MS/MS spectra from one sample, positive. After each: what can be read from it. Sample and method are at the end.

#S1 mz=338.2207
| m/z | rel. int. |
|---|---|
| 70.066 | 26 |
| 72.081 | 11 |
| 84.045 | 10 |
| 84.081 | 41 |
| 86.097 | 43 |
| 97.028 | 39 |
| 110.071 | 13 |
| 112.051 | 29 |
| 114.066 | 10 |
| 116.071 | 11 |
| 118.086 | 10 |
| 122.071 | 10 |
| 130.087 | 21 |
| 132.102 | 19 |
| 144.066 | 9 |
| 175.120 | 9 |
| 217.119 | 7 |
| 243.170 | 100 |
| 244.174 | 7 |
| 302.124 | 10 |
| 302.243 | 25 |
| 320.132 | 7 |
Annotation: Losses from the precursor: HCl to 302.243. Low-mass fragments fit 130.087 C6H12NO2+, 118.086 C5H12NO2+, 116.071 C5H10NO2+, 114.066 C4H8N3O+, 112.051 C4H6N3O+, 110.071 C5H8N3+, 86.097 C5H12N+, 84.081 C5H10N+, 84.045 C4H6NO+, 72.081 C4H10N+, 70.066 C4H8N+. Observed at 0.3 min.

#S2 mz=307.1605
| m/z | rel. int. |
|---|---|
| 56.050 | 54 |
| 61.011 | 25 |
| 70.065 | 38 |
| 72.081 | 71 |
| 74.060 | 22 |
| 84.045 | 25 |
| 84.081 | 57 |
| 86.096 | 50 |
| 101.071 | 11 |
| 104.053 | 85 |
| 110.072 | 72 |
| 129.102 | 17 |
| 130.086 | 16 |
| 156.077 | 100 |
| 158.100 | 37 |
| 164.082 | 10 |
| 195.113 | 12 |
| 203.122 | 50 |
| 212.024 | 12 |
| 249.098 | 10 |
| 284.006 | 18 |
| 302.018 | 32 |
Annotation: Low-mass fragments fit 130.086 C6H12NO2+, 101.071 C4H9N2O+, 86.096 C5H12N+, 84.081 C5H10N+, 84.045 C4H6NO+, 74.060 C3H8NO+, 72.081 C4H10N+, 70.065 C4H8N+, 56.050 C3H6N+. Observed at 0.5 min.

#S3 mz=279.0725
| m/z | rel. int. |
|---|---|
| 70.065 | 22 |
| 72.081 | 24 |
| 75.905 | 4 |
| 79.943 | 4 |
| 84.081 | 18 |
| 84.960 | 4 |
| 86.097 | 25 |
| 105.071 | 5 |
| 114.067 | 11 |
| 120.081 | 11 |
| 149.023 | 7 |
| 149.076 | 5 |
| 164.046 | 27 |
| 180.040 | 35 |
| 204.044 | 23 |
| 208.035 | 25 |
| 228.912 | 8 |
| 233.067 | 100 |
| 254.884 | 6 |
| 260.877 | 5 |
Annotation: Likely formula C11H10N4O5 ([M+H]+, ion C11H11N4O5+). Class: Carboxylic acids and derivatives. (p = 0.80). Observed at 2.0 min.
Assigned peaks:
  105.071 C8H9+ (C3H2N4O5 lost)
  120.081 C8H10N+ (C3HN3O5 lost)
  149.023 C8H5O3+ (C3H6N4O2 lost)
  164.046 C7H6N3O2+ (C4H5NO3 lost)
  180.040 C7H6N3O3+ (C4H5NO2 lost)
  208.035 C8H6N3O4+ (C3H5NO lost)
  233.067 C10H9N4O3+ (CH2O2 lost)
Ranked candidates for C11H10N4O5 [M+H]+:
  CC(NC(=O)c1ccc2c(=O)[nH]c(=O)[nH]c2n1)C(=O)O (in silico): 0.13
  something else: 0.87

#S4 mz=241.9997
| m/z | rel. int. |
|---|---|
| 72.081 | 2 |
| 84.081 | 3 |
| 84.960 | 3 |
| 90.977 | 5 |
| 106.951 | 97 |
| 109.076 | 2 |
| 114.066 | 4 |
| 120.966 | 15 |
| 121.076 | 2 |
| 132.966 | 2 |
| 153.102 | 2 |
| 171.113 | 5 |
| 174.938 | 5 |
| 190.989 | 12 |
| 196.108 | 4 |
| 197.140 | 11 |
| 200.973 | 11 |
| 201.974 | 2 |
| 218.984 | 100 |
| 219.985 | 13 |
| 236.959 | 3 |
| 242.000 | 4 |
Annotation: Likely inorganic or metal-containing ion. A better scan would help confirm this. (p = 0.78). Observed at 0.2 min.

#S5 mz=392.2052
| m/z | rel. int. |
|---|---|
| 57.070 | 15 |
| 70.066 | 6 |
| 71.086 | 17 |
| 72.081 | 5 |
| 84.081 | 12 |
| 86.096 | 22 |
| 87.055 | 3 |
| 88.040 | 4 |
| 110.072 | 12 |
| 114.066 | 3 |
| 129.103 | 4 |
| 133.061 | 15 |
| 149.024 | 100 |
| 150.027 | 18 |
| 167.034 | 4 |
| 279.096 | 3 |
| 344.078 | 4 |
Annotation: Low-mass fragments fit 86.096 C5H12N+, 84.081 C5H10N+, 71.086 C5H11+, 70.066 C4H8N+, 57.070 C4H9+. Observed at 0.9 min.

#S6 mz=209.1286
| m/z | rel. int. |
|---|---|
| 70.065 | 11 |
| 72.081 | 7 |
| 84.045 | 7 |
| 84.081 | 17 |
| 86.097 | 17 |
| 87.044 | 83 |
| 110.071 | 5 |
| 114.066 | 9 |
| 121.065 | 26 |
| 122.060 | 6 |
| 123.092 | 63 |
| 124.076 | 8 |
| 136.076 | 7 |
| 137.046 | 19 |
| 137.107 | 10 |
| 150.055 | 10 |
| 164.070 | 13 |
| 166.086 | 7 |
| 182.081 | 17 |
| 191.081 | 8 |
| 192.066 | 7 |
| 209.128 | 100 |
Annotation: Tentative composition C11H17N2O2+. (p = 0.50). Observed at 0.4 min.
Assigned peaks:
  70.065 C4H8N+ (C7H9NO2 lost)
  72.081 C4H10N+ (C7H7NO2 lost)
  84.045 C4H6NO+ (C7H11NO lost)
  84.081 C5H10N+ (C6H7NO2 lost)
  86.097 C5H12N+ (C6H5NO2 lost)
  87.044 C4H7O2+ (C7H10N2 lost)
  121.065 C8H9O+ (C3H8N2O lost)
  122.060 C7H8NO+ (C4H9NO lost)
  123.092 C7H11N2+ (C4H6O2 lost)
  124.076 C7H10NO+ (C4H7NO lost)
  136.076 C8H10NO+ (C3H7NO lost)
  137.107 C8H13N2+ (C3H4O2 lost)
  150.055 C8H8NO2+ (C3H9N lost)
  164.070 C9H10NO2+ (C2H7N lost)
  166.086 C9H12NO2+ (C2H5N lost)
  209.128 precursor

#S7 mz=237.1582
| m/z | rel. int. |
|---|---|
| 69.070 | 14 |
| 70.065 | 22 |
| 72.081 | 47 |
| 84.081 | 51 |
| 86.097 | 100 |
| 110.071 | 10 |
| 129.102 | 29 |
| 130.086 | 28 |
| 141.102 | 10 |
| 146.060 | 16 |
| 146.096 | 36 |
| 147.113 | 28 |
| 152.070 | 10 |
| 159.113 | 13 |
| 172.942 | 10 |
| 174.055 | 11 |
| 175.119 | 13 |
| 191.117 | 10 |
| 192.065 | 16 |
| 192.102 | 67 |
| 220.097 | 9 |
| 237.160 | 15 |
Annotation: Likely formula C13H20N2O2 ([M+H]+, ion C13H21N2O2+). A better scan would help confirm this. (p = 0.71). Observed at 0.5 min.
Assigned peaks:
  69.070 C5H9+ (C8H12N2O2 lost)
  70.065 C4H8N+ (C9H13NO2 lost)
  72.081 C4H10N+ (C9H11NO2 lost)
  84.081 C5H10N+ (C8H11NO2 lost)
  86.097 C5H12N+ (C8H9NO2 lost)
  129.102 C6H13N2O+ (C7H8O lost)
  130.086 C6H12NO2+ (C7H9N lost)
  141.102 C7H13N2O+ (C6H8O lost)
  146.096 C10H12N+ (C3H9NO2 lost)
  147.113 C6H15N2O2+ (C7H6 lost)
  152.070 C8H10NO2+ (C5H11N lost)
  159.113 C7H15N2O2+ (C6H6 lost)
  192.102 C11H14NO2+ (C2H7N lost)
  237.160 precursor
Ranked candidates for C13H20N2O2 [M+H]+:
  N-(4-aminobutyl)-3-(4-hydroxyphenyl)propanimidic acid, NCCCCNC(=O)CCc1ccc(O)cc1: 0.39
  N-(4-aminobutyl)-3-(2-hydroxyphenyl)propanamide, NCCCCNC(=O)CCc1ccccc1O: 0.03
  something else: 0.58

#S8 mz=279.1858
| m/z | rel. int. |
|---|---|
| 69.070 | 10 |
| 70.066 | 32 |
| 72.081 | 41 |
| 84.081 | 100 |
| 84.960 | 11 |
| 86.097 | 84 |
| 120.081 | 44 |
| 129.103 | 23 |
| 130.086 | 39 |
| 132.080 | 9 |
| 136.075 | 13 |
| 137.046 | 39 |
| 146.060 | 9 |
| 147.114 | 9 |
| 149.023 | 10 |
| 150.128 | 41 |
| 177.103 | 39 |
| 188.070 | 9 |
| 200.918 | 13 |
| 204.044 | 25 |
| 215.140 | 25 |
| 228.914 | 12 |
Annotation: Low-mass fragments fit 132.080 C9H10N+, 130.086 C6H12NO2+, 129.103 C6H13N2O+, 120.081 C8H10N+, 86.097 C5H12N+, 84.081 C5H10N+, 72.081 C4H10N+, 70.066 C4H8N+, 69.070 C5H9+. Candidate ion formulas, none certain: C19H23N2+, score 0.41. Observed at 0.8 min.

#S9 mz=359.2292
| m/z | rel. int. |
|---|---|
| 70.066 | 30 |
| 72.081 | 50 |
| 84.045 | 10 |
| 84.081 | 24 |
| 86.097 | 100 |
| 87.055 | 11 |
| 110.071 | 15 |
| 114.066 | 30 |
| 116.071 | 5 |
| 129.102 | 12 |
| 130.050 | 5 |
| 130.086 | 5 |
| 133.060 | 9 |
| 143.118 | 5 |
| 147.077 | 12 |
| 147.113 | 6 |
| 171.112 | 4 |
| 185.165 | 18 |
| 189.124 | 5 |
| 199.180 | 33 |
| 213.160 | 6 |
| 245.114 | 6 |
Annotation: Likely formula C16H30N4O5 ([M+H]+, ion C16H31N4O5+). A better scan would help confirm this. (p = 0.91). Observed at 0.8 min.
Assigned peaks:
  70.066 C4H8N+
  72.081 C4H10N+
  84.045 C4H6NO+
  84.081 C5H10N+
  86.097 C5H12N+
  87.055 C3H7N2O+
  110.071 C5H8N3+
  114.066 C4H8N3O+
  129.102 C6H13N2O+
  130.050 C5H8NO3+
  130.086 C6H12NO2+
  133.060 C4H9N2O3+
  143.118 C7H15N2O+
  147.077 C5H11N2O3+
  147.113 C6H15N2O2+
  171.112 C8H15N2O2+ (C8H16N2O3 lost)
  185.165 C10H21N2O+ (C6H10N2O4 lost)
  189.124 C8H17N2O3+ (C8H14N2O2 lost)
  199.180 C11H23N2O+ (C5H8N2O4 lost)
  213.160 C11H21N2O2+ (C5H10N2O3 lost)
  245.114 C10H17N2O5+ (C6H14N2 lost)

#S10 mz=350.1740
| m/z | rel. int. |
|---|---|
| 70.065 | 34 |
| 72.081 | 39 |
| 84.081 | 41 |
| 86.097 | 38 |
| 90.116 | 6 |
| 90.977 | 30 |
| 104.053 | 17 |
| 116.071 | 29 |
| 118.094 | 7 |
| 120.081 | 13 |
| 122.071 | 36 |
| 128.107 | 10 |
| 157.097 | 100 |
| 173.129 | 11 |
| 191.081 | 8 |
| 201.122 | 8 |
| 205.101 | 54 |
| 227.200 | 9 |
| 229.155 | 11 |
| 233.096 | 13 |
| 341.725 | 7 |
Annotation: Low-mass fragments fit 157.097 C7H13N2O2+, 120.081 C8H10N+, 116.071 C5H10NO2+, 86.097 C5H12N+, 84.081 C5H10N+, 72.081 C4H10N+, 70.065 C4H8N+. Candidate ion formulas, none certain: C14H28N3O5S+, score 0.18. Observed at 1.1 min.

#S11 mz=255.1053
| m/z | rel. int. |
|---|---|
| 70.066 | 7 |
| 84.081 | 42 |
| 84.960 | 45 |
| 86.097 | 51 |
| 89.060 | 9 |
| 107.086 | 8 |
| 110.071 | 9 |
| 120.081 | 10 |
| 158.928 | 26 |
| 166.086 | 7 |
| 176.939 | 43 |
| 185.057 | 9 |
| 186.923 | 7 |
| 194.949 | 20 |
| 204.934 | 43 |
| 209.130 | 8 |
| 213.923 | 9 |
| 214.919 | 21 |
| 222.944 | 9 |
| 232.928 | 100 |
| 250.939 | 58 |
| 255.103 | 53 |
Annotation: Low-mass fragments fit 107.086 C8H11+, 89.060 C4H9O2+, 70.066 C4H8N+. Observed at 2.0 min.

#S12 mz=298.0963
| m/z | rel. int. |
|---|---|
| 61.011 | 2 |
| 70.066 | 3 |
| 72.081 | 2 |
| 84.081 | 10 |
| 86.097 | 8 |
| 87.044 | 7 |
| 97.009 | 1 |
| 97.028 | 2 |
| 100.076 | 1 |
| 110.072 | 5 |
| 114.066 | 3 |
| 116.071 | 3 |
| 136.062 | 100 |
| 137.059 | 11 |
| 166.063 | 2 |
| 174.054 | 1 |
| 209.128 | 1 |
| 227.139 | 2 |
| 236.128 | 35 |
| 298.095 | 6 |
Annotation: Likely 5'-methylthioadenosine, CSCC1OC(n2cnc3c(N)ncnc32)C(O)C1O or a close isomer (C11H15N5O3S, [M+H]+). (p = 0.72). Observed at 0.9 min.
Assigned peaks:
  84.081 C5H10N+
  86.097 C5H12N+
  87.044 C4H7O2+
  110.072 C5H8N3+ (C6H8N2O3S lost)
  136.062 C5H6N5+ (C6H10O3S lost)
  137.059 C8H9O2+ (C3H7N5OS lost)
  298.095 precursor
Ranked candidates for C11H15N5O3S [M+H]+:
  5'-methylthioadenosine, CSCC1OC(n2cnc3c(N)ncnc32)C(O)C1O: 0.36
  something else: 0.64

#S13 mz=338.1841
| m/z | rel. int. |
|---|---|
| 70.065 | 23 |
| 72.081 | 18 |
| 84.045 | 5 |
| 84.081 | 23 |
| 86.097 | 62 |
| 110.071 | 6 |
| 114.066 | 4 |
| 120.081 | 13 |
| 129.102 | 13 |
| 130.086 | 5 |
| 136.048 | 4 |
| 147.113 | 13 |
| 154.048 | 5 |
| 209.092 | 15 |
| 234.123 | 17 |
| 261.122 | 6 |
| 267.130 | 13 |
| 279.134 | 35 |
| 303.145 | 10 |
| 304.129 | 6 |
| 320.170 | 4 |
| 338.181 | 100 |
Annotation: Low-mass fragments fit 130.086 C6H12NO2+, 129.102 C6H13N2O+, 120.081 C8H10N+, 110.071 C5H8N3+, 86.097 C5H12N+, 84.081 C5H10N+, 84.045 C4H6NO+, 72.081 C4H10N+, 70.065 C4H8N+. Observed at 2.1 min.

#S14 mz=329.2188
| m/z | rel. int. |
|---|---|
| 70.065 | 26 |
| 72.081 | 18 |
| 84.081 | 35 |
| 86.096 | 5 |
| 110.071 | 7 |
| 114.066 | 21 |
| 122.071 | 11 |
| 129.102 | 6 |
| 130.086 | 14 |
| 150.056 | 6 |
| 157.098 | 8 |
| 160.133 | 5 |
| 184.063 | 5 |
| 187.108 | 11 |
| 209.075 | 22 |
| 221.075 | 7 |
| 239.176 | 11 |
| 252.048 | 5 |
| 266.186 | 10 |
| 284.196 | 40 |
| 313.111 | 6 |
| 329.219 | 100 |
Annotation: Ion formula C15H29N4O4+; adduct and structure open. A better scan would help confirm this. (p = 0.91). Observed at 0.3 min.
Assigned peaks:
  70.065 C4H8N+
  72.081 C4H10N+
  84.081 C5H10N+
  86.096 C5H12N+
  110.071 C5H8N3+
  114.066 C4H8N3O+
  122.071 C6H8N3+
  129.102 C6H13N2O+
  130.086 C6H12NO2+ (C9H17N3O2 lost)
  150.056 C8H8NO2+ (C7H21N3O2 lost)
  157.098 C7H13N2O2+ (C8H16N2O2 lost)
  160.133 C8H18NO2+ (C7H11N3O2 lost)
  187.108 C8H15N2O3+ (C7H14N2O lost)
  239.176 C13H23N2O2+ (C2H6N2O2 lost)
  266.186 C14H24N3O2+ (CH5NO2 lost)
  284.196 C14H26N3O3+ (CH3NO lost)
  329.219 precursor
Ranked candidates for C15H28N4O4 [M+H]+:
  NC(CCCCN=CCC=NCCCCC(N)C(=O)O)C(=O)O (in silico): 0.11
  NC(CCCCN1C=CN(CCCCC(N)C(=O)O)C1)C(=O)O: 0.07
  CC(C=NCCCCC(N)C(=O)O)=NCCCCC(N)C(=O)O (in silico): 0.04
  something else: 0.78

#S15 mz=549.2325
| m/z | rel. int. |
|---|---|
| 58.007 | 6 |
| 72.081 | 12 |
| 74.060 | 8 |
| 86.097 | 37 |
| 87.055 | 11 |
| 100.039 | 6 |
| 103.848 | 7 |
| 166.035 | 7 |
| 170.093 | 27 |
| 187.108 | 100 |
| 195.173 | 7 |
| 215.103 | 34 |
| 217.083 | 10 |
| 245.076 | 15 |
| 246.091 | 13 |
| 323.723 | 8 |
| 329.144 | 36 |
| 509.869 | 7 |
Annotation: Low-mass fragments fit 100.039 C4H6NO2+, 87.055 C3H7N2O+, 86.097 C5H12N+, 74.060 C3H8NO+, 72.081 C4H10N+. Observed at 1.2 min.
